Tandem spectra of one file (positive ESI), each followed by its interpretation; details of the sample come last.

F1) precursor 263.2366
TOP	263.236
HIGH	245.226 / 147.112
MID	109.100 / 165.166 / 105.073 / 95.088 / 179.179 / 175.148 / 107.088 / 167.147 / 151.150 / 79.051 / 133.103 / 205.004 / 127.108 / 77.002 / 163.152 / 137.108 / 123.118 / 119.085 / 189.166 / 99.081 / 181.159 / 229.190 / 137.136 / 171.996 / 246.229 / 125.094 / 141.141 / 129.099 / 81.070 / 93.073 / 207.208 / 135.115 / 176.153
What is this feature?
Ion formula C18H31O+; adduct and structure open. Some main peaks are unassigned, so the spectrum may be mixed. It comes off at 377 s.

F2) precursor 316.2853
TOP	263.236 [C18H31O+ loss of 2 H2O + NH3] / 281.249 [C18H33O2+ loss of H2O + NH3]
HIGH	83.084 [C6H11+] / 245.226 [C18H29+ loss of H9NO3] / 264.240 / 179.145 / 111.118 [C8H15+] / 157.122 [C9H17O2+] / 125.132 [C9H17+] / 95.084 [C7H11+]
MID	282.250 / 175.149 / 199.178 / 97.102 [C7H13+] / 161.135 / 167.153 / 154.164 / 153.165 [C11H21+] / 171.139 [C10H19O2+] / 225.183 / 125.097 [C8H13O+] / 194.166 / 189.167 / 219.208 / 193.161 / 109.102 [C8H13+] / 123.081 [C8H11O+] / 183.138 / 165.129 / 283.243 / 87.083 / 211.164 / 139.111 [C9H15O+] / 190.166 / 81.071 [C6H9+] / 111.991
Which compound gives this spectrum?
Best ion formula, uncertain: C18H38NO3+. It comes off at 377 s.

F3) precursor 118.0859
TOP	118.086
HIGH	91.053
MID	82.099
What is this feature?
Best ion formula, uncertain: C5H12NO2+. This scan alone may not settle the call. It comes off at 378 s.

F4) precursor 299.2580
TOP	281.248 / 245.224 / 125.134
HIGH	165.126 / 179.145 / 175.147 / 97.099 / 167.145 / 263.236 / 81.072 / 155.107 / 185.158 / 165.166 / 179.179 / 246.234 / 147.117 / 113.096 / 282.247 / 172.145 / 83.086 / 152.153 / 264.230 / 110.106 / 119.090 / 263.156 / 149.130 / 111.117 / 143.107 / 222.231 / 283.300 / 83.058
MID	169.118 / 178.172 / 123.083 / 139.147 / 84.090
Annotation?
Ion formula C18H35O3+; adduct and structure open. Some main peaks are unassigned, so the spectrum may be mixed. It comes off at 379 s.

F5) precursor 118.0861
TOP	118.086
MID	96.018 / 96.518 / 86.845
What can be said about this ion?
Best ion formula, uncertain: C5H12NO2+. This scan alone may not settle the call. It comes off at 388 s.

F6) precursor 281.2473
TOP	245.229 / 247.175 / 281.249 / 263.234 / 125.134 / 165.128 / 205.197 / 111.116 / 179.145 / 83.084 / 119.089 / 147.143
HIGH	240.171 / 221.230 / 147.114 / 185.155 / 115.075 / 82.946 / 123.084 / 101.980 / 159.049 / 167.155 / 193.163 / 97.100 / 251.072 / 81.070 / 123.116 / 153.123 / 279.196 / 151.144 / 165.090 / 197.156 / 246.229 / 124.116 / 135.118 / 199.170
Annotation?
Ion formula C18H33O2+; adduct and structure open. Some main peaks are unassigned, so the spectrum may be mixed. It comes off at 389 s.

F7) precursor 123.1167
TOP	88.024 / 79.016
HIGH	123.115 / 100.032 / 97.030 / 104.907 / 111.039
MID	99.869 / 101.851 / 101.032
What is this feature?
Best ion formula, uncertain: C9H15+. This scan alone may not settle the call. Some main peaks are unassigned, so the spectrum may be mixed. It comes off at 390 s.

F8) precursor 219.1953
TOP	201.185 [C12H25O2+ loss of H2O]
HIGH	219.194 [C12H27O3+ precursor]
MID	95.087 / 149.132 [C11H17+ loss of CH10O3] / 101.059 [C5H9O2+] / 137.091 / 201.106 / 202.188 / 121.101 [C9H13+ loss of C3H14O3] / 201.211 / 117.089 / 131.106 [C7H15O2+ loss of C5H12O] / 96.071 / 129.070 / 179.014 / 111.115 / 203.184 / 103.078 / 201.848 / 79.957 / 199.994 / 111.080 [C7H11O+]
LOW	183.177 / 123.119 / 153.931 / 217.207 / 207.001 / 123.081 / 108.077 / 100.069 / 109.104 / 130.074 / 194.993 / 216.042
Best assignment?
Ion C12H27O3+, likely [M+H]+ of C12H26O3; structure open. It comes off at 391 s.
Structure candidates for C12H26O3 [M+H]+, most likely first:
8,8-Dimethoxy-2,6-dimethyl-2-octanol, COC(CC(C)CCCC(C)(C)O)OC (23%)
1,1,1-triethoxyhexane, CCCCCC(OCC)(OCC)OCC (4%)
1-(2-hydroxyhexoxy)hexan-2-ol, CCCCC(O)COCC(O)CCCC (4%)
not listed (69%)

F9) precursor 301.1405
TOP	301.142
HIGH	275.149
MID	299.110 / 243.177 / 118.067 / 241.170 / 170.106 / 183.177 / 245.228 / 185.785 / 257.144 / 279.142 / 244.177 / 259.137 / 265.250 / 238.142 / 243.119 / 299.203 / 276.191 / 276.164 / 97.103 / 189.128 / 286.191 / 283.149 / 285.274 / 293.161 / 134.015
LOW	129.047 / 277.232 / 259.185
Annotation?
Ion formula C16H22NaO4+; adduct and structure open. This ion alone may not settle the call. Some main peaks are unassigned, so the spectrum may be mixed. It comes off at 391 s.

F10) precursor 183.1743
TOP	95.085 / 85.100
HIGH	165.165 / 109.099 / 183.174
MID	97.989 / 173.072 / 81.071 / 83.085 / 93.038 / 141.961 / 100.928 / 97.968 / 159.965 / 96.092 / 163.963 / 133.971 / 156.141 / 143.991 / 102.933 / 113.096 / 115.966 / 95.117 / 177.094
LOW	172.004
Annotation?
Ion C12H23O+, likely [M+H]+ of C12H22O; structure open. It comes off at 392 s.

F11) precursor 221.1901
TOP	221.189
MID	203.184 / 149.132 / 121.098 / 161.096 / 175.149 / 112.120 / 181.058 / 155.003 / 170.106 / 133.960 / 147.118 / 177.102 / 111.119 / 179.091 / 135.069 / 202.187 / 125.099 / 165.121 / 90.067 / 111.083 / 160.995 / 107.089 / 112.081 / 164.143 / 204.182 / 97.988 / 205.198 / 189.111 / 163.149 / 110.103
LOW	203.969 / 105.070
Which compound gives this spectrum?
Best ion formula, uncertain: C15H25O+. Some main peaks are unassigned, so the spectrum may be mixed. It comes off at 392 s.

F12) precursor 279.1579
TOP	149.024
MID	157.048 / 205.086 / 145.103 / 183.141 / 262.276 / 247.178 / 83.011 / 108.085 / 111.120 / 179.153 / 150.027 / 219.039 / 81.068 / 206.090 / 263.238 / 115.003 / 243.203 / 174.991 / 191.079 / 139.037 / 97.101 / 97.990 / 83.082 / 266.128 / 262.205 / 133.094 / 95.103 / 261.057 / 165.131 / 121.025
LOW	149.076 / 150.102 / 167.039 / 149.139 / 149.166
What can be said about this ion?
[M+H]+ of C16H22O4; a weak lead is Dibutyl phthalate, CCCCOC(=O)c1ccccc1C(=O)OCCCC or something close to it. Some main peaks are unassigned, so the spectrum may be mixed. It comes off at 393 s.

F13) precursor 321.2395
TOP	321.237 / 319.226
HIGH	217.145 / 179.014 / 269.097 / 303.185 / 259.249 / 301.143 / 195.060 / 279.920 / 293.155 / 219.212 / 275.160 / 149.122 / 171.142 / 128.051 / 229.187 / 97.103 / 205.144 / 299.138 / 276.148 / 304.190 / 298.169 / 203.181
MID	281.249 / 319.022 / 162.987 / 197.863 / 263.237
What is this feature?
Best ion formula, uncertain: C18H34NaO3+. This ion alone may not settle the call. Some main peaks are unassigned, so the spectrum may be mixed. It comes off at 393 s.

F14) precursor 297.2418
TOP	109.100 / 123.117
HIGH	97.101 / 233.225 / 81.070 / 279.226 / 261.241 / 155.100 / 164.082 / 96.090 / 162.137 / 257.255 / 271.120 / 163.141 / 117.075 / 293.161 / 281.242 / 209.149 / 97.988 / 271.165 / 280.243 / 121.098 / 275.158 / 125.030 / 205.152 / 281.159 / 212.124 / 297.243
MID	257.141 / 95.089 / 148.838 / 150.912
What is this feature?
Ion formula C18H33O3+; adduct and structure open. Some main peaks are unassigned, so the spectrum may be mixed. It comes off at 394 s.

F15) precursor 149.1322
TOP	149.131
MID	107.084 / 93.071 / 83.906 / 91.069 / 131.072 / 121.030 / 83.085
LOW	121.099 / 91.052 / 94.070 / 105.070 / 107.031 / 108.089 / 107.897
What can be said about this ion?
Ion formula C11H17+; adduct and structure open. It comes off at 395 s.

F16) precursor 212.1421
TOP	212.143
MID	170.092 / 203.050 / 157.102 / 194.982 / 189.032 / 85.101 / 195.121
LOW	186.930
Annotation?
Best ion formula, uncertain: C15H18N+. This scan alone may not settle the call. It comes off at 396 s.

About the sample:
Species named by the depositors: Homo sapiens
Mass spectrometer: maXis
Study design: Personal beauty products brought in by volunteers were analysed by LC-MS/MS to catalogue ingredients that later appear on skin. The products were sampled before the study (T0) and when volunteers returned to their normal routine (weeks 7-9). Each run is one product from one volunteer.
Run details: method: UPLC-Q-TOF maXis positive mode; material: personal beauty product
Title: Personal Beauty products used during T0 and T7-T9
